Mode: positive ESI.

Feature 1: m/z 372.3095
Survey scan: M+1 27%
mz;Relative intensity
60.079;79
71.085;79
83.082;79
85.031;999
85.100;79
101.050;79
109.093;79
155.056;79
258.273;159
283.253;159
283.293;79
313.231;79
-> Ion formula C21H42NO4+; adduct and structure open. Some main peaks are unassigned, so the spectrum may be mixed. RT 133 s.

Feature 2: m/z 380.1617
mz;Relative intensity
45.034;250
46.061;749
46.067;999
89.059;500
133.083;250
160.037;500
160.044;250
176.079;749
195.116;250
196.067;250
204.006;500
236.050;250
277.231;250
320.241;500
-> By mass alone: 89.059 C4H9O2+, 45.034 C2H5O+. Possible markers: 89.059 (polyethylene glycol unit). The spectrum may be mixed. RT 133 s.

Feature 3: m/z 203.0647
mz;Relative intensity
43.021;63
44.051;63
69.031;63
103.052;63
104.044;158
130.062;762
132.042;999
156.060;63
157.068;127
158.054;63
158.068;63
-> Formula candidates: C7H11N2O5+, score 0.09. The spectrum may be mixed. RT 133 s.

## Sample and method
Sample origin: Homo sapiens
Instrument: ABI Sciex 6600 TripleTOF
Strain: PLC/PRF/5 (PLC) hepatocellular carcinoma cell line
Material: Cultured cells
Genotype: circLARP2 knockout
Sample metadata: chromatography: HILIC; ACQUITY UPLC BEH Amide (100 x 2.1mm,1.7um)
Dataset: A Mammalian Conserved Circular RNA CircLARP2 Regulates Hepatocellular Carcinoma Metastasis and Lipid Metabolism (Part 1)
